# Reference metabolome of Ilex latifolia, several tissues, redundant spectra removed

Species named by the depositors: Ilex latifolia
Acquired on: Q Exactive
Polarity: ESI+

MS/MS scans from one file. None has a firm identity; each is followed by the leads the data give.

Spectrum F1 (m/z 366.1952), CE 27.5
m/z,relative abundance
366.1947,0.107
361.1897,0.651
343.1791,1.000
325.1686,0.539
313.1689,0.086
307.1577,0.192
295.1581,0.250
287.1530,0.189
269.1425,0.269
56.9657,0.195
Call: Reads as metal adduct ion.

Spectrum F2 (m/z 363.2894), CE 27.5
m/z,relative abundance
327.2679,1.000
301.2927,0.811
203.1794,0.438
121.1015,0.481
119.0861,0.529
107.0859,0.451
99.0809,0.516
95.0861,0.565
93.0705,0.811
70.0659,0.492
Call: Neutral losses: 2 H2O to 327.2679. Low-mass fragments fit 121.1015 C9H13+, 119.0861 C9H11+, 107.0859 C8H11+, 99.0809 C6H11O+, 95.0861 C7H11+, 93.0705 C7H9+.

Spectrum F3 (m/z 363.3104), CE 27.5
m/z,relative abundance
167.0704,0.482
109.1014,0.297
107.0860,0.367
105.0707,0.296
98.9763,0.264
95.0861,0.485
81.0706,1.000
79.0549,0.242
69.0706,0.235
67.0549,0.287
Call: Tentative composition C20H43O5+.
Assigned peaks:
- 67.0549: C5H7+
- 69.0706: C5H9+
- 79.0549: C6H7+
- 81.0706: C6H9+
- 95.0861: C7H11+
- 105.0707: C8H9+
- 107.0860: C8H11+
- 109.1014: C8H13+
Chance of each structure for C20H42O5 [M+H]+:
- COCC(C)CC(O)CCCCOCCCCC(O)CC(C)COC (0.13)
- 3-[1,1-bis(2-methoxyethoxy)propyl]undecan-1-ol, CCCCCCCCC(CCO)C(CC)(OCCOC)OCCOC (0.08)
- 1-(5,6-dihydroxydecoxy)decane-5,6-diol, CCCCC(O)C(O)CCCCOCCCCC(O)C(O)CCCC (0.07)
- 4-[2-[3-(2,3-dihydroxypropyl)heptoxy]ethyl]octane-1,2-diol, CCCCC(CCOCCC(CCCC)CC(O)CO)CC(O)CO (0.06)
- other (0.66)

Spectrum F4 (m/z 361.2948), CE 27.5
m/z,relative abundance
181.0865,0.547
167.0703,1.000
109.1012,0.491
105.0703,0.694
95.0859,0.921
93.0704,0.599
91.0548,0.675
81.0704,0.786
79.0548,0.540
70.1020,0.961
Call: Ion C20H41O5+, likely [M+H]+ of C20H40O5; structure open.
Assigned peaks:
- 79.0548: C6H7+
- 81.0704: C6H9+
- 91.0548: C7H7+
- 93.0704: C7H9+
- 95.0859: C7H11+
- 105.0703: C8H9+
- 109.1012: C8H13+

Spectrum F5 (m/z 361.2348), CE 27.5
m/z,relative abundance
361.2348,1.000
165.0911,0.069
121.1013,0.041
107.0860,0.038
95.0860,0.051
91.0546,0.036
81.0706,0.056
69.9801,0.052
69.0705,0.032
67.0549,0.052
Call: Tentative composition C20H34NaO4+.
Assigned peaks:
- 67.0549: C5H7+
- 69.0705: C5H9+
- 81.0706: C6H9+
- 91.0546: C7H7+
- 95.0860: C7H11+
- 107.0860: C8H11+
- 121.1013: C9H13+
- 165.0911: C10H13O2+
- 361.2348: C20H34NaO4+ (precursor)

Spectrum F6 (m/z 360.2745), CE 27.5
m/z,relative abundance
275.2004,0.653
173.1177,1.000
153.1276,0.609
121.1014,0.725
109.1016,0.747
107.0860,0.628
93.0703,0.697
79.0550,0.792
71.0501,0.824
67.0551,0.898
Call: Ion C19H38NO5+, likely [M+NH4]+ of C19H34O5; structure open.
Assigned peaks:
- 67.0551: C5H7+
- 71.0501: C4H7O+
- 79.0550: C6H7+
- 93.0703: C7H9+
- 107.0860: C8H11+
- 109.1016: C8H13+
- 121.1014: C9H13+
- 153.1276: C10H17O+
- 173.1177: C9H17O3+
- 275.2004: C18H27O2+ (CH11NO3 lost)

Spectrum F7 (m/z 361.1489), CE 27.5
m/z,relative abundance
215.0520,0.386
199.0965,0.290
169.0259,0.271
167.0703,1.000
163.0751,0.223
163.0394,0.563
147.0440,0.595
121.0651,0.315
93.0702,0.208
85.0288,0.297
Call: Formula candidates: C16H25O9+ (score 0.49, explains 68%). Neutral losses: C6H10O5 to 199.0965. Low-mass fragments fit 121.0651 C8H9O+, 93.0702 C7H9+, 85.0288 C4H5O2+.

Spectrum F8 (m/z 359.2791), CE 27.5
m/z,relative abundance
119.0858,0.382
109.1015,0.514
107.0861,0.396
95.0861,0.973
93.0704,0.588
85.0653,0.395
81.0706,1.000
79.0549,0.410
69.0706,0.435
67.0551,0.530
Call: Low-mass fragments fit 119.0858 C9H11+, 109.1015 C8H13+, 107.0861 C8H11+, 95.0861 C7H11+, 93.0704 C7H9+, 85.0653 C5H9O+.

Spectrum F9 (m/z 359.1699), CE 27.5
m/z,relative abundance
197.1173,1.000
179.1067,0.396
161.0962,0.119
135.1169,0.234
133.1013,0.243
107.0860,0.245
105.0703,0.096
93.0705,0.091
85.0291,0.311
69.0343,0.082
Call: [M+H]+ of C17H26O8; a weak lead is CC1(C)CC(OC2OC(CO)C(O)C(O)C2O)CC2(C)OC(=O)C=C12 or something close to it. Likely class: Organooxygen compounds.
Assigned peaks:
- 69.0343: C4H5O+
- 85.0291: C4H5O2+
- 93.0705: C7H9+
- 105.0703: C8H9+
- 107.0860: C8H11+
- 133.1013: C10H13+
- 135.1169: C10H15+
- 161.0962: C11H13O+
- 179.1067: C11H15O2+
- 197.1173: C11H17O3+
Chance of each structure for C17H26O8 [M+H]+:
- CC1(C)CC(OC2OC(CO)C(O)C(O)C2O)CC2(C)OC(=O)C=C12 (0.61)
- other (0.39)

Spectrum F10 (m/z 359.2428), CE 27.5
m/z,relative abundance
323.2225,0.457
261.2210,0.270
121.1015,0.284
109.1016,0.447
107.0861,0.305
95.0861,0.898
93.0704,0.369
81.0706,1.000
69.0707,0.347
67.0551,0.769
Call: Ion C19H35O6+, likely [M+H]+ of C19H34O6; structure open.
Assigned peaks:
- 67.0551: C5H7+
- 69.0707: C5H9+
- 81.0706: C6H9+
- 93.0704: C7H9+
- 95.0861: C7H11+
- 107.0861: C8H11+
- 109.1016: C8H13+
- 121.1015: C9H13+
- 261.2210: C18H29O+ (CH6O5 lost)
- 323.2225: C19H31O4+ (2 H2O lost)

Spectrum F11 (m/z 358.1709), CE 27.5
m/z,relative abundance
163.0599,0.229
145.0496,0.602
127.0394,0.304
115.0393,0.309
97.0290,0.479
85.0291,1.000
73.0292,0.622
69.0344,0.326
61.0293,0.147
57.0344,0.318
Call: [M+NH4]+ of C13H24O10; a weak lead is Gaultherioside, CCOC1OC(COC2OCC(O)C(O)C2O)C(O)C(O)C1O or something close to it. Likely class: Organooxygen compounds.
Assigned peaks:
- 57.0344: C3H5O+
- 61.0293: C2H5O2+
- 69.0344: C4H5O+
- 73.0292: C3H5O2+
- 85.0291: C4H5O2+
- 97.0290: C5H5O2+
- 115.0393: C5H7O3+
- 127.0394: C6H7O3+
- 145.0496: C6H9O4+
- 163.0599: C6H11O5+
Chance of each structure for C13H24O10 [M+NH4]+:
- Gaultherioside, CCOC1OC(COC2OCC(O)C(O)C2O)C(O)C(O)C1O (0.53)
- CCOC1OCC(O)C(O)C1OC1OC(CO)C(O)C(O)C1O (0.04)
- other (0.43)

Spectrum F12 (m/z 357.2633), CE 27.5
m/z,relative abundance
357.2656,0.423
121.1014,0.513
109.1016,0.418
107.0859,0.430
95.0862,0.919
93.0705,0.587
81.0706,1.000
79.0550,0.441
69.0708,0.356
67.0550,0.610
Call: Ion C20H37O5+, likely [M+H]+ of C20H36O5; structure open.
Assigned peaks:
- 67.0550: C5H7+
- 69.0708: C5H9+
- 79.0550: C6H7+
- 81.0706: C6H9+
- 93.0705: C7H9+
- 95.0862: C7H11+
- 107.0859: C8H11+
- 109.1016: C8H13+
- 121.1014: C9H13+
- 357.2656: C20H37O5+ (precursor)

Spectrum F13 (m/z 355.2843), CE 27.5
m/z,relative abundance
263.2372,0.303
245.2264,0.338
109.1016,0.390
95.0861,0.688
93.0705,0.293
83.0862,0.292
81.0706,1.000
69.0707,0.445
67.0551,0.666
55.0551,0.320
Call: Ion C21H39O4+, likely [M+H]+ of C21H38O4; structure open.
Assigned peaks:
- 55.0551: C4H7+
- 67.0551: C5H7+
- 69.0707: C5H9+
- 81.0706: C6H9+
- 83.0862: C6H11+
- 93.0705: C7H9+
- 95.0861: C7H11+
- 109.1016: C8H13+
- 245.2264: C18H29+
- 263.2372: C18H31O+ (C3H8O3 lost)

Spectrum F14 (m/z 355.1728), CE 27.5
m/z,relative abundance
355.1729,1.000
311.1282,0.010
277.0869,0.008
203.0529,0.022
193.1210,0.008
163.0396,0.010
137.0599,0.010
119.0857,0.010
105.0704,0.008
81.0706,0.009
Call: Tentative composition C16H28NaO7+.
Assigned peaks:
- 81.0706: C6H9+
- 105.0704: C8H9+
- 119.0857: C9H11+
- 137.0599: C8H9O2+
- 163.0396: C9H7O3+
- 193.1210: C10H18NaO2+
- 203.0529: C6H12NaO6+
- 355.1729: C16H28NaO7+ (precursor)
Chance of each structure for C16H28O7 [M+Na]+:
- 2,6-Fenchanediol 2-O-b-glucoside, CC1(C)C2CC(O)C(C)(C2)C1OC1OC(CO)C(O)C(O)C1O (0.16)
- C=CC(C)(O)CCC=C(C)COC1OC(CO)C(O)C(O)C1O (0.09)
- 2,5-Fenchanediol 2-O-b-glucoside, CC12CC(O)C(C1)C(C)(C)C2OC1OC(CO)C(O)C(O)C1O (0.04)
- other (0.71)

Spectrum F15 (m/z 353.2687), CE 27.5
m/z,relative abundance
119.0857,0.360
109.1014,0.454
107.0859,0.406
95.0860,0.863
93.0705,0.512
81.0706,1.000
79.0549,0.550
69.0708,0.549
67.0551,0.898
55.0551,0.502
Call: A weak lead: MG 18:3, C21H36O4, [M+H]+.
Assigned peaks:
- 55.0551: C4H7+
- 67.0551: C5H7+
- 69.0708: C5H9+
- 79.0549: C6H7+
- 81.0706: C6H9+
- 93.0705: C7H9+
- 95.0860: C7H11+
- 107.0859: C8H11+
- 109.1014: C8H13+
- 119.0857: C9H11+

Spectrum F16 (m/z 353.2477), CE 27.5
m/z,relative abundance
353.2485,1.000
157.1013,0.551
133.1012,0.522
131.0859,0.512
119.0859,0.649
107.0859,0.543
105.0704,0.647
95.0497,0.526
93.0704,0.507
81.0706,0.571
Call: Tentative composition C24H33O2+.
Assigned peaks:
- 81.0706: C6H9+
- 93.0704: C7H9+
- 95.0497: C6H7O+
- 105.0704: C8H9+
- 107.0859: C8H11+
- 119.0859: C9H11+
- 131.0859: C10H11+
- 133.1012: C10H13+
- 157.1013: C12H13+
- 353.2485: C24H33O2+ (precursor)

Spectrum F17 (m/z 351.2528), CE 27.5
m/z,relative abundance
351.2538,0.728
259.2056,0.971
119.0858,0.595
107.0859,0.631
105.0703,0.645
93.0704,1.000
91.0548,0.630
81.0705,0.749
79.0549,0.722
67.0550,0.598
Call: Ion C21H35O4+, likely [M+H]+ of C21H34O4; structure open.
Assigned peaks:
- 67.0550: C5H7+
- 79.0549: C6H7+
- 81.0705: C6H9+
- 91.0548: C7H7+
- 93.0704: C7H9+
- 105.0703: C8H9+
- 107.0859: C8H11+
- 119.0858: C9H11+
- 259.2056: C18H27O+ (C3H8O3 lost)
- 351.2538: C21H35O4+ (precursor)

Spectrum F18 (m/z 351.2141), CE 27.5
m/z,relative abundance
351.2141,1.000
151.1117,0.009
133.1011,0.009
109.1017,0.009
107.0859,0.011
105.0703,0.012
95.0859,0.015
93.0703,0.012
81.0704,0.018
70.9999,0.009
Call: Tentative composition C18H32NaO5+. The call may need more than this one scan.
Assigned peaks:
- 81.0704: C6H9+
- 93.0703: C7H9+
- 95.0859: C7H11+
- 105.0703: C8H9+
- 107.0859: C8H11+
- 109.1017: C8H13+
- 133.1011: C10H13+
- 151.1117: C10H15O+
- 351.2141: C18H32NaO5+ (precursor)

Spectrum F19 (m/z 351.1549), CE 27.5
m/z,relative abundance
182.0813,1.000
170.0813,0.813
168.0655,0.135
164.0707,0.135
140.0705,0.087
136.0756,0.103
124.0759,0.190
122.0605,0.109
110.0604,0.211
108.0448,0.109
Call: Formula candidates: C17H23N2O6+ (score 0.67, explains 94%). Top candidate: [M+H]+ of C17H22N2O6. If C17H23N2O6+: fragment formulas: 182.0813 C9H12NO3+, 170.0813 C8H12NO3+, 168.0655 C8H10NO3+, 164.0707 C9H10NO2+, 140.0705 C7H10NO2+, 136.0756 C8H10NO+, 124.0759 C7H10NO+, 122.0605 C7H8NO+, 110.0604 C6H8NO+, 108.0448 C6H6NO+.

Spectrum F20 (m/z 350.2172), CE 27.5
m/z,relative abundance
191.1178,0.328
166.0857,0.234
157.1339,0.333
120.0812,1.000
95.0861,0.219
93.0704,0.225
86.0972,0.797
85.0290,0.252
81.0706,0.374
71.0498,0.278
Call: Tentative composition C16H32NO7+.
Assigned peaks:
- 71.0498: C4H7O+
- 81.0706: C6H9+
- 85.0290: C4H5O2+
- 93.0704: C7H9+
- 95.0861: C7H11+
- 166.0857: C9H12NO2+

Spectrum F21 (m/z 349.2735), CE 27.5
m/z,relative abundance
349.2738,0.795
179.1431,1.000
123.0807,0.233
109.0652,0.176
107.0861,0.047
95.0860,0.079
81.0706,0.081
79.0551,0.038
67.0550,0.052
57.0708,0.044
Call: [M+H]+ of C22H36O3; a weak lead is 12,15-Epoxy-13,14-dimethyleicosa-10,12,14-trienoic acid, CCCCCc1oc(C=CCCCCCCCCC(=O)O)c(C)c1C or something close to it. Likely class: Fatty Acyls.
Assigned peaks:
- 57.0708: C4H9+
- 67.0550: C5H7+
- 81.0706: C6H9+
- 95.0860: C7H11+
- 107.0861: C8H11+
- 109.0652: C7H9O+
- 123.0807: C8H11O+
- 179.1431: C12H19O+
- 349.2738: C22H37O3+ (precursor)
Chance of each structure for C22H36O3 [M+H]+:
- 12,15-Epoxy-13,14-dimethyleicosa-10,12,14-trienoic acid, CCCCCc1oc(C=CCCCCCCCCC(=O)O)c(C)c1C (0.55)
- other (0.45)

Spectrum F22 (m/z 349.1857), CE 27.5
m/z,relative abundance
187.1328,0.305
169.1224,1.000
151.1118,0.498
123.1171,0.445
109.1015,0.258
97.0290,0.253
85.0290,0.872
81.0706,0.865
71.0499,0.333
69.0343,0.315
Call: Ion C16H29O8+, likely [M+H]+ of C16H28O8; structure open.
Assigned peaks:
- 69.0343: C4H5O+
- 71.0499: C4H7O+
- 81.0706: C6H9+
- 85.0290: C4H5O2+
- 97.0290: C5H5O2+
- 109.1015: C8H13+
- 123.1171: C9H15+
- 151.1118: C10H15O+
- 169.1224: C10H17O2+
- 187.1328: C10H19O3+

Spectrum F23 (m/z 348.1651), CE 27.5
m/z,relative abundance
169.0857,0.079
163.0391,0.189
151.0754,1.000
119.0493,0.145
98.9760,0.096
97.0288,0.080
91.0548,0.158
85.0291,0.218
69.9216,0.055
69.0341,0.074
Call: Likely COc1cc(CCO)ccc1OC1OC(CO)C(O)C(O)C1O or a close isomer (C15H22O8, [M+NH4]+). Likely class: Organooxygen compounds.
Assigned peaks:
- 69.0341: C4H5O+
- 85.0291: C4H5O2+
- 91.0548: C7H7+
- 97.0288: C5H5O2+
- 119.0493: C8H7O+
- 151.0754: C9H11O2+
- 163.0391: C9H7O3+
- 169.0857: C9H13O3+

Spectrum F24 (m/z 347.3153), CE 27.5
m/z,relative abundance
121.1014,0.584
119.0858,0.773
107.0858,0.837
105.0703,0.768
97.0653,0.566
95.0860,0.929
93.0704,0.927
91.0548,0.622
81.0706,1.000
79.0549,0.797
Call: Low-mass fragments fit 121.1014 C9H13+, 119.0858 C9H11+, 107.0858 C8H11+, 105.0703 C8H9+, 97.0653 C6H9O+, 95.0860 C7H11+, 93.0704 C7H9+, 91.0548 C7H7+. Commonly read as 91.0548 (benzyl or tropylium), though other structures fit.

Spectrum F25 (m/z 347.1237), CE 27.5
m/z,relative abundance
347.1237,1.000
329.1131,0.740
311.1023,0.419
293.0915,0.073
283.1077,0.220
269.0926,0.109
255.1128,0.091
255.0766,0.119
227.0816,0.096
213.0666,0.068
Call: Ion C17H19N2O6+, likely [M+H]+ of C17H18N2O6; structure open.
Assigned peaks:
- 213.0666: C12H9N2O2+
- 227.0816: C13H11N2O2+
- 255.0766: C14H11N2O3+ (C3H8O3 lost)
- 255.1128: C15H15N2O2+ (C2H4O4 lost)
- 269.0926: C15H13N2O3+ (C2H6O3 lost)
- 283.1077: C16H15N2O3+ (CH2O2 + H2O lost)
- 311.1023: C17H15N2O4+ (2 H2O lost)
- 329.1131: C17H17N2O5+ (H2O lost)
- 347.1237: C17H19N2O6+ (precursor)
Chance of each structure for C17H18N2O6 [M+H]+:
- O=Cc1cc(CCC(=O)O)c(Cc2[nH]c(C=O)cc2CCC(=O)O)[nH]1 (0.20)
- other (0.80)

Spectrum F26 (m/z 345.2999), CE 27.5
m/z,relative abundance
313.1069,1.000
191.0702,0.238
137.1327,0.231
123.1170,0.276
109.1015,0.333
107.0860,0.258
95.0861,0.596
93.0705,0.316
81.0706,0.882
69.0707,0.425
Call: Tentative composition C20H41O4+. The call may need more than this one scan.
Assigned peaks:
- 69.0707: C5H9+
- 81.0706: C6H9+
- 93.0705: C7H9+
- 95.0861: C7H11+
- 107.0860: C8H11+
- 109.1015: C8H13+
- 123.1170: C9H15+
- 137.1327: C10H17+

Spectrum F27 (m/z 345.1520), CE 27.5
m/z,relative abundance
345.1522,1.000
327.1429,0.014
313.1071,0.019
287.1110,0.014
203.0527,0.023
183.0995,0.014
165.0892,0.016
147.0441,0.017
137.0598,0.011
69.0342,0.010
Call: Tentative composition C14H26NaO8+.
Assigned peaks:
- 69.0342: C4H5O+
- 137.0598: C8H9O2+
- 147.0441: C9H7O2+
- 165.0892: C8H14NaO2+
- 183.0995: C8H16NaO3+
- 203.0527: C6H12NaO6+
- 287.1110: C11H20NaO7+ (C3H6O lost)
- 327.1429: C14H24NaO7+ (H2O lost)
- 345.1522: C14H26NaO8+ (precursor)

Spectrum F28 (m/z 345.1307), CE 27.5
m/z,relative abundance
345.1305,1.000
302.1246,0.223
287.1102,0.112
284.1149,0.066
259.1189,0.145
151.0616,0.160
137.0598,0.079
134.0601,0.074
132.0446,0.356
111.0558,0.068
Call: Formula candidates: C15H17N6O4+ (score 0.84, explains 87%). Top candidate: [M+H]+ of C15H16N6O4. If C15H17N6O4+: peaks explained: 302.1246 C14H16N5O3+, 284.1149 C14H14N5O2+, 259.1189 C13H15N4O2+, 151.0616 C6H7N4O+, 137.0598 C8H9O2+, 134.0601 C8H8NO+, 132.0446 C8H6NO+, 111.0558 C5H7N2O+. Neutral losses: HNCO to 302.1246.

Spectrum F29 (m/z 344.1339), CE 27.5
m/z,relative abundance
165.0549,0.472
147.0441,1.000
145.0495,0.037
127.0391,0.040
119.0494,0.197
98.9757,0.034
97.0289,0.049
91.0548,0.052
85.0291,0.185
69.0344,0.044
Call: [M+NH4]+ of C15H18O8; a weak lead is Coumaroyl Hexoside, O=C(C=Cc1ccc(O)cc1)OC1OC(CO)C(O)C(O)C1O or something close to it. Likely class: Cinnamic acids and derivatives.
Assigned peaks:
- 69.0344: C4H5O+
- 85.0291: C4H5O2+
- 91.0548: C7H7+
- 97.0289: C5H5O2+
- 119.0494: C8H7O+
- 127.0391: C6H7O3+
- 147.0441: C9H7O2+
- 165.0549: C9H9O3+
Chance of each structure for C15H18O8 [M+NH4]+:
- Coumaroyl Hexoside, O=C(C=Cc1ccc(O)cc1)OC1OC(CO)C(O)C(O)C1O (0.55)
- O=C(C=Cc1ccccc1O)OC1OC(CO)C(O)C(O)C1O (0.05)
- O=C(C=Cc1ccc(O)cc1)OCC1OC(O)C(O)C(O)C1O (0.04)
- O=C(O)C=Cc1ccc(OC2OC(CO)C(O)C(O)C2O)cc1 (0.04)
- other (0.32)

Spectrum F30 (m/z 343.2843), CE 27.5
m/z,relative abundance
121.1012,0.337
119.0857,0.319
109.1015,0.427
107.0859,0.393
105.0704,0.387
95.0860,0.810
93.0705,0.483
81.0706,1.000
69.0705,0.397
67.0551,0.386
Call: Ion C20H39O4+, likely [M+H]+ of C20H38O4; structure open.
Assigned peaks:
- 67.0551: C5H7+
- 69.0705: C5H9+
- 81.0706: C6H9+
- 93.0705: C7H9+
- 95.0860: C7H11+
- 105.0704: C8H9+
- 107.0859: C8H11+
- 109.1015: C8H13+
- 119.0857: C9H11+
- 121.1012: C9H13+

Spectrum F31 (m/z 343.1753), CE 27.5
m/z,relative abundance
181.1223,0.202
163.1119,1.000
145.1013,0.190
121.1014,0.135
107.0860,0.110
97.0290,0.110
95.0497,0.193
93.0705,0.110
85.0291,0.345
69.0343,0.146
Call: Ion C17H27O7+, likely [M+H]+ of C17H26O7; structure open.
Assigned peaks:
- 69.0343: C4H5O+
- 85.0291: C4H5O2+
- 93.0705: C7H9+
- 95.0497: C6H7O+
- 97.0290: C5H5O2+
- 107.0860: C8H11+
- 121.1014: C9H13+
- 145.1013: C11H13+
- 163.1119: C11H15O+
- 181.1223: C11H17O2+
Chance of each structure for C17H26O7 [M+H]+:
- Jasmolone glucoside, CCC=CCC1=C(C)C(OC2OC(CO)C(O)C(O)C2O)CC1=O (0.13)
- other (0.87)

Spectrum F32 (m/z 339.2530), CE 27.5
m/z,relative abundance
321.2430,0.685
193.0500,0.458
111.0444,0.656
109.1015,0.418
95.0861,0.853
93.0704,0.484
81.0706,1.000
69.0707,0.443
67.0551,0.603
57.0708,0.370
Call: Ion C20H35O4+, likely [M+H]+ of C20H34O4; structure open.
Assigned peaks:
- 57.0708: C4H9+
- 67.0551: C5H7+
- 69.0707: C5H9+
- 81.0706: C6H9+
- 93.0704: C7H9+
- 95.0861: C7H11+
- 109.1015: C8H13+
- 111.0444: C6H7O2+
- 321.2430: C20H33O3+ (H2O lost)

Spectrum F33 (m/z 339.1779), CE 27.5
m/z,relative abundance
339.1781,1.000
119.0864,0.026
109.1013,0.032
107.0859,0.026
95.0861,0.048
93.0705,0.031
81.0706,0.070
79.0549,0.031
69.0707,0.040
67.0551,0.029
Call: Tentative composition C16H28NaO6+. The call may need more than this one scan.
Assigned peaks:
- 67.0551: C5H7+
- 69.0707: C5H9+
- 79.0549: C6H7+
- 81.0706: C6H9+
- 93.0705: C7H9+
- 95.0861: C7H11+
- 107.0859: C8H11+
- 109.1013: C8H13+
- 119.0864: C9H11+
- 339.1781: C16H28NaO6+ (precursor)

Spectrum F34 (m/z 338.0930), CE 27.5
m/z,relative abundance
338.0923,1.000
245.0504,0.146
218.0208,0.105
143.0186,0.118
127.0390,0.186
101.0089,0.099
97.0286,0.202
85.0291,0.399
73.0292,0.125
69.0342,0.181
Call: Low-mass fragments fit 127.0390 C6H7O3+, 97.0286 C5H5O2+, 85.0291 C4H5O2+.
